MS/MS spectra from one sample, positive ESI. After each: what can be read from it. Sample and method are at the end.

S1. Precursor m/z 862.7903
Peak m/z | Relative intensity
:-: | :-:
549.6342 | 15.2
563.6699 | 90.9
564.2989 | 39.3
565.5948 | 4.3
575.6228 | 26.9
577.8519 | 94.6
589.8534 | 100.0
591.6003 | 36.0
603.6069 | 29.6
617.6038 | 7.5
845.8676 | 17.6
Best ion formula, uncertain: C54H104NO6+. Much of the strong signal is not assigned to this ion. Observed at 28.0 min.

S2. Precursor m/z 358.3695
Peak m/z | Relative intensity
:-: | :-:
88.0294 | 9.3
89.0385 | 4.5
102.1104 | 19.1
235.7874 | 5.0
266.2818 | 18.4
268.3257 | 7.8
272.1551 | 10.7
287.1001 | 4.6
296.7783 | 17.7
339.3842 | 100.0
Best ion formula, uncertain: C22H48NO2+. Observed at 28.0 min.

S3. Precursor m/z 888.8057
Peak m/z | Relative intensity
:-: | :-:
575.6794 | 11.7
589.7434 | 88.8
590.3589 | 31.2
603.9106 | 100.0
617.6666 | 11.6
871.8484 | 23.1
Best ion formula, uncertain: C56H106NO6+. Much of the strong signal is not assigned to this ion. Observed at 28.0 min.

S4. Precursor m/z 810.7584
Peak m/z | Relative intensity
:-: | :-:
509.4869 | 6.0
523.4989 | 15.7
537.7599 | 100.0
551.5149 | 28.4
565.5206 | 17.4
Ion formula C50H100NO6+; adduct and structure open. Much of the strong signal is not assigned to this ion. Observed at 28.1 min.

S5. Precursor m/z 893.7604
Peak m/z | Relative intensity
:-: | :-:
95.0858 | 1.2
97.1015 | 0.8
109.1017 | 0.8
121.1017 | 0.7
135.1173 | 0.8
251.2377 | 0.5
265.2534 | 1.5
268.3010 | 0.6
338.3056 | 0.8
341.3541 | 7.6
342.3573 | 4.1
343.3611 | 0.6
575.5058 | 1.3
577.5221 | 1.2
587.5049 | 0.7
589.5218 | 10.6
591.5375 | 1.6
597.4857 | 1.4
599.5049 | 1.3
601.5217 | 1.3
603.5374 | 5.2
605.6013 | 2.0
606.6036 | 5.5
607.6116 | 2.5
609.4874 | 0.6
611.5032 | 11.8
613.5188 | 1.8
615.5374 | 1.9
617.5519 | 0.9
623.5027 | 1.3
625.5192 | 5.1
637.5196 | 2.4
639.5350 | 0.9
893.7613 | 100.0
Likely formula C56H102O6 ([M+Na]+, ion C56H102NaO6+). Likely class: Glycerolipids. Estimated probability 0.81. Observed at 28.1 min.
Peak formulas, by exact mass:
- 893.7613 C56H102NaO6+ precursor
- 639.5350 C40H72NaO4+
- 637.5196 C40H70NaO4+
- 625.5192 C39H70NaO4+
- 623.5027 C39H68NaO4+
- 615.5374 C40H71O4+
- 613.5188 C38H70NaO4+
- 611.5032 C38H68NaO4+
- 609.4874 C38H66NaO4+
- 603.5374 C39H71O4+
- 601.5217 C39H69O4+
- 591.5375 C38H71O4+
- 589.5218 C38H69O4+
- 577.5221 C37H69O4+
- 575.5058 C37H67O4+
- 265.2534 C18H33O+
- 251.2377 C17H31O+
- 135.1173 C10H15+
- 121.1017 C9H13+
- 109.1017 C8H13+
- 97.1015 C7H13+
- 95.0858 C7H11+

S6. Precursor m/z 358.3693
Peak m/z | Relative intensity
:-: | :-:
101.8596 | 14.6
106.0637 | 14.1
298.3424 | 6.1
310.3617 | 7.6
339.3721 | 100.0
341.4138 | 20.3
Best ion formula, uncertain: C22H48NO2+. Observed at 28.1 min.

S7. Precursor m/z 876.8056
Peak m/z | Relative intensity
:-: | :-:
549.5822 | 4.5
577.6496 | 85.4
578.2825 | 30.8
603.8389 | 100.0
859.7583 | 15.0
Ion formula C55H106NO6+; adduct and structure open. A better scan would help confirm this. Much of the strong signal is not assigned to this ion. Observed at 28.2 min.

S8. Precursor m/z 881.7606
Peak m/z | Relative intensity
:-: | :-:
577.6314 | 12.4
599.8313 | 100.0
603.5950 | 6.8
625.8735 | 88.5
Ion formula C55H102NaO6+; adduct and structure open. A better scan would help confirm this. Much of the strong signal is not assigned to this ion. Observed at 28.2 min.

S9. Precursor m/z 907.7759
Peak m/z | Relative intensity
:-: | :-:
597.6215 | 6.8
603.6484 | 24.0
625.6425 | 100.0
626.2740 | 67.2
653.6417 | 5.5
Best ion formula, uncertain: C57H104NaO6+. Observed at 28.2 min.

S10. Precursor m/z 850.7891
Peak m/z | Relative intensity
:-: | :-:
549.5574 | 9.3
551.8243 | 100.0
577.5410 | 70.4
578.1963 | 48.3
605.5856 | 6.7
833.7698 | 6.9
Best ion formula, uncertain: C53H104NO6+. Much of the strong signal is not assigned to this ion. Observed at 28.2 min.

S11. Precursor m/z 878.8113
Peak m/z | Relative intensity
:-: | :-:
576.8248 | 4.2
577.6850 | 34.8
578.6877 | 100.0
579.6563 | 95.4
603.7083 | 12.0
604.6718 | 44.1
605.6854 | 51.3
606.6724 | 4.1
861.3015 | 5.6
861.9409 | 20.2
Best ion formula, uncertain: C55H106NO6+. What was isolated is the M+2 isotope of that ion. Observed at 28.2 min.

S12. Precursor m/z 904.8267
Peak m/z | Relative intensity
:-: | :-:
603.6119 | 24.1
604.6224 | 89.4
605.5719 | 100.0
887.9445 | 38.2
Ion formula C57H108NO6+; adduct and structure open. What was isolated is the M+2 isotope of that ion. Observed at 28.2 min.

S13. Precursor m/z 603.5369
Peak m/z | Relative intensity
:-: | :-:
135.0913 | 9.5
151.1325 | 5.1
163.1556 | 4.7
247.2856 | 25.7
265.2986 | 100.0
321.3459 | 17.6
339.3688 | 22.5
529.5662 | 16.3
Ion formula C39H71O4+; adduct and structure open. A better scan would help confirm this. Much of the strong signal is not assigned to this ion. Observed at 28.3 min.

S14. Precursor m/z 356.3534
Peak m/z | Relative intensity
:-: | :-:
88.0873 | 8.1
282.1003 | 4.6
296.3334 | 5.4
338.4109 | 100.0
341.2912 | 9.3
Best ion formula, uncertain: C22H46NO2+. Much of the strong signal is not assigned to this ion. Observed at 28.3 min.

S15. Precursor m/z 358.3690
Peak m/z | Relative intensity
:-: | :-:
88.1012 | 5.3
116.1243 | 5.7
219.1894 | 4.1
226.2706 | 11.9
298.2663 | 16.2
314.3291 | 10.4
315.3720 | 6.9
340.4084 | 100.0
Best ion formula, uncertain: C22H48NO2+. Observed at 28.3 min.

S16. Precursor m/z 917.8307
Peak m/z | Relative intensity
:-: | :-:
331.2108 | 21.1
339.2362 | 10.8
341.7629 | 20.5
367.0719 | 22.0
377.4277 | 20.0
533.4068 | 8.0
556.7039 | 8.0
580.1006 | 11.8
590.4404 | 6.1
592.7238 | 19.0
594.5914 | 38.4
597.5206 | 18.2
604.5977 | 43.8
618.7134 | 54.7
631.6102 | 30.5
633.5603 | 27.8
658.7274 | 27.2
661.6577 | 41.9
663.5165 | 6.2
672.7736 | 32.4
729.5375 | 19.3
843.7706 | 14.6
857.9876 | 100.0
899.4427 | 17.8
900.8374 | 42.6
Best ion formula, uncertain: C57H109N2O6+. This ion alone may not settle the call. Observed at 28.3 min.

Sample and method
Species: Homo sapiens
Acquired on: LTQ Orbitrap Velos
Time: 48 h
Treatment: viral protein NSP13 plasmid
Strain: HEK293T
Material: cells
Dataset: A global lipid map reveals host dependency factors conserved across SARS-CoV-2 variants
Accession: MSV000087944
